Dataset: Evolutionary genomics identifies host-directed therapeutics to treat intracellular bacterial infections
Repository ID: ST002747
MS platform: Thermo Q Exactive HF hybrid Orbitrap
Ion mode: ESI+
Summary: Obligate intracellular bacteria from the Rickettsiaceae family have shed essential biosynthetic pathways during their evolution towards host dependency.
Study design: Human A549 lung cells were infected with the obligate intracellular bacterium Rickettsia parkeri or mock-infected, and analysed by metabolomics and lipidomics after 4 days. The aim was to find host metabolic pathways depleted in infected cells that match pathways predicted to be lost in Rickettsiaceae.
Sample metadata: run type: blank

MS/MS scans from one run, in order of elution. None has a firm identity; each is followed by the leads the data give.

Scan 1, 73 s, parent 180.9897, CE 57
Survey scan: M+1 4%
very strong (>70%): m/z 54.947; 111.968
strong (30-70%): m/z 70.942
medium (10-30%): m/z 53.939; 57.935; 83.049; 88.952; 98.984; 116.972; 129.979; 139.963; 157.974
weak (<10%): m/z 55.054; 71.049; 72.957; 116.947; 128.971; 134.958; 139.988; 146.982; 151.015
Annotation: Reads as inorganic or metal-containing ion.

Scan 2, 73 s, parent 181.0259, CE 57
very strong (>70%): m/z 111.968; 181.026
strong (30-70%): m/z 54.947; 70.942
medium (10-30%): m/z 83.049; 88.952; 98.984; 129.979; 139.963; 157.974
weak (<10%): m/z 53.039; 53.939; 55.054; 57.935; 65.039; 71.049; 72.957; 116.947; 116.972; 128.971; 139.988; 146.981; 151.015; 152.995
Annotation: Reads as inorganic or metal-containing ion. The spectrum may be mixed.

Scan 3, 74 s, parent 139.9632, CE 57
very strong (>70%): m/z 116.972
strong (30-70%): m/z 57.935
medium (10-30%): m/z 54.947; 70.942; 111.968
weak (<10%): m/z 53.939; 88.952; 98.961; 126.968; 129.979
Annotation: Reads as inorganic or metal-containing ion. The spectrum may be mixed.

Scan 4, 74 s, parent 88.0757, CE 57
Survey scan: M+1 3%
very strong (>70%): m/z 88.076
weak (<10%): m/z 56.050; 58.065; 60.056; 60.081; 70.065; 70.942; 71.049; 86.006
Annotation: C4H10NO+; most likely C4H9NO as [M+H]+. No structure assigned.

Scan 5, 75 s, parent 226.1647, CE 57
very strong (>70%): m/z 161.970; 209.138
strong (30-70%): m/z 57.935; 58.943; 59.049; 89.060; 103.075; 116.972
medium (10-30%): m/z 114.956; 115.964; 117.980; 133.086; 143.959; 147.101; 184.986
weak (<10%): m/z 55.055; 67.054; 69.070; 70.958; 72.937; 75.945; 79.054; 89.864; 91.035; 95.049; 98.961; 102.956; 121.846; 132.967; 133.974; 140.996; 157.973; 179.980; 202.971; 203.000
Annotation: Likely COCCOCCOCCOCCO (C9H20O5, [M+NH4]+). The spectrum may be mixed.

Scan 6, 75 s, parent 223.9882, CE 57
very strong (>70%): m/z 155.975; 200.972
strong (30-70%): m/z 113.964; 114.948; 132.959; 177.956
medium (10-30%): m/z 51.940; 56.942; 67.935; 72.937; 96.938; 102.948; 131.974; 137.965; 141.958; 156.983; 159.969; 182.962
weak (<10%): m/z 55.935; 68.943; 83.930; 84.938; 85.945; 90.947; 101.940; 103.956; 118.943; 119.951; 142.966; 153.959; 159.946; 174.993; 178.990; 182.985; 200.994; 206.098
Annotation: Reads as inorganic or metal-containing ion. The spectrum may be mixed.

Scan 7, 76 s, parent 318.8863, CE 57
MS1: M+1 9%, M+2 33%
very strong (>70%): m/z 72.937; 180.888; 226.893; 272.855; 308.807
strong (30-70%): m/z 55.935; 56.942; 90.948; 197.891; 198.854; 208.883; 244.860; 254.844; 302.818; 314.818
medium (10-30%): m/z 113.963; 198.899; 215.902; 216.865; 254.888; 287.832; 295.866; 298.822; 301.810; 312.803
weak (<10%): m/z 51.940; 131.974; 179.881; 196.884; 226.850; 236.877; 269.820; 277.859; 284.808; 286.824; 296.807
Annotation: Reads as inorganic or metal-containing ion.

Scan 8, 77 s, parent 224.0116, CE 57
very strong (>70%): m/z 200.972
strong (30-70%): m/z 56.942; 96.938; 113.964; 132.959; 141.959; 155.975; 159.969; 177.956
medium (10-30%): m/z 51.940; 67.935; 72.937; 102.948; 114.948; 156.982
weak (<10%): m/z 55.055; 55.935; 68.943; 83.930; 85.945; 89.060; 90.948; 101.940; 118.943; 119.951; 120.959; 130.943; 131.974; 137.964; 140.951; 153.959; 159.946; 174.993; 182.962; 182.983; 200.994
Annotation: Reads as inorganic or metal-containing ion. The spectrum may be mixed.

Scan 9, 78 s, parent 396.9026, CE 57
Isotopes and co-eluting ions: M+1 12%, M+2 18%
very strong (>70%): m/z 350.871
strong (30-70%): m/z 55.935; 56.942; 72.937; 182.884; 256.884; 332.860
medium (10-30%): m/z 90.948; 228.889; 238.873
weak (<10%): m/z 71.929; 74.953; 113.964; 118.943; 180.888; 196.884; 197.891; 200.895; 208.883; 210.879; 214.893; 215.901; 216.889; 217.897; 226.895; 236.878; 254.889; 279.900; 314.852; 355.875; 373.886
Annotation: Reads as inorganic or metal-containing ion.

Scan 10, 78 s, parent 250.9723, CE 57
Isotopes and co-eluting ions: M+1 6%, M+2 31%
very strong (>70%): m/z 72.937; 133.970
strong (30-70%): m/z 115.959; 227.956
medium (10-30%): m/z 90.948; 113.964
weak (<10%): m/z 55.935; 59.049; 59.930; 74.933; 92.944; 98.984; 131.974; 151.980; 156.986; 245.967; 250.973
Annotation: Reads as inorganic or metal-containing ion.

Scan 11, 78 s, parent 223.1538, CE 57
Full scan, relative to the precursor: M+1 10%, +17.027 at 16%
very strong (>70%): m/z 59.049 [C3H7O+]
strong (30-70%): m/z 89.060 [C4H9O2+]; 103.075 [C5H11O2+]
medium (10-30%): m/z 147.101 [C7H15O3+]
weak (<10%): m/z 57.034; 81.045; 95.049; 107.070 [C4H11O3+]; 117.092; 165.112; 223.153 [C10H23O5+ precursor]
Annotation: Likely Tetraglyme, COCCOCCOCCOCCOC or a close isomer (C10H22O5, [M+H]+). Likely class: Organooxygen compounds.
Possible structures for C10H22O5 [M+H]+ (probability): Tetraglyme, COCCOCCOCCOCCOC 0.39; CC(O)COC(C)COCCOCCO (in silico) 0.04; none of these 0.57

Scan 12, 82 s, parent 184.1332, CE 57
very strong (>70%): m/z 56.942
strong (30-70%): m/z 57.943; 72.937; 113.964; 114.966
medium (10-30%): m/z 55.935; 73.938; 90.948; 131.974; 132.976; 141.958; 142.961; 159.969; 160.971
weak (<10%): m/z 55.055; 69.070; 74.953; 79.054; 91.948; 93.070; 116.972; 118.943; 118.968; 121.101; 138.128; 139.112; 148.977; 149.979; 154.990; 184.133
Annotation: Reads as inorganic or metal-containing ion. The spectrum may be mixed.

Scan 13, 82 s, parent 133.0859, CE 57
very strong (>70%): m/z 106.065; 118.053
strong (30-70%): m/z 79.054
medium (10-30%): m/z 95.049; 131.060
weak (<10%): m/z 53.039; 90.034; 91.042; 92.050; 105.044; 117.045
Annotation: Mass differences fit 3 H2O to 79.054. Formula: undetermined. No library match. The spectrum may be mixed.

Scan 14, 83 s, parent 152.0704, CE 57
very strong (>70%): m/z 79.054 [C6H7+]; 124.112; 134.060 [C8H8NO+]
strong (30-70%): m/z 55.055 [C4H7+]; 67.054 [C5H7+]; 82.065 [C5H8N+]; 106.065 [C7H8N+]; 107.086; 134.096; 152.071 [C8H10NO2+ precursor]
medium (10-30%): m/z 66.956; 81.070 [C6H9+]; 91.054 [C7H7+]; 96.045 [C5H6NO+]
Annotation: C8H10NO2+; most likely C8H9NO2 as [M+H]+. No structure assigned. The spectrum may be mixed.
Possible structures for C8H9NO2 [M+H]+ (probability): 1,2,3,6-Tetrahydrophthalimide, O=C1NC(=O)C2CC=CCC12 0.25; 2-Amino-3-methylbenzoic acid, Cc1cccc(C(=O)O)c1N 0.08; Coclauril, N#CC=C1C=CC(O)CC1O 0.05; Phenylglycine, NC(C(=O)O)c1ccccc1 0.03; Mandelamide, NC(=O)C(O)c1ccccc1 0.03; none of these 0.56

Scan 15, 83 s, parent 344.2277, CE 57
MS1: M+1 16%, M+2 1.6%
very strong (>70%): m/z 89.060 [C4H9O2+ (piece *CCOCCO)]; 327.201 [C14H31O8+]
strong (30-70%): m/z 133.086 [C6H13O3+ (piece *CCOCCOCCO)]
medium (10-30%): m/z 177.112 [C8H17O4+ (piece *CCOCCOCCOCCO)]
weak (<10%): m/z 71.994; 106.142; 151.856; 189.010; 208.810; 221.138; 239.149 [C10H23O6+ (piece *OCCOCCOCCOCCOCCO)]; 283.175; 327.156
Annotation: Likely heptaethylene glycol, OCCOCCOCCOCCOCCOCCOCCO (C14H30O8, [M+NH4]+). Likely class: Organooxygen compounds.
Possible structures for C14H30O8 [M+NH4]+ (probability): heptaethylene glycol, OCCOCCOCCOCCOCCOCCOCCO 0.71; none of these 0.29

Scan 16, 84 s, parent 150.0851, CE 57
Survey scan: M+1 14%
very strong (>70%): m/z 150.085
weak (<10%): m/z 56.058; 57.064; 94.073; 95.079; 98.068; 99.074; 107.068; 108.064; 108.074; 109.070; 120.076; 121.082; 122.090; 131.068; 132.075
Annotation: Mass differences fit H2O to 132.075, CO to 122.090, C2H2O to 108.074. Formula: undetermined. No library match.
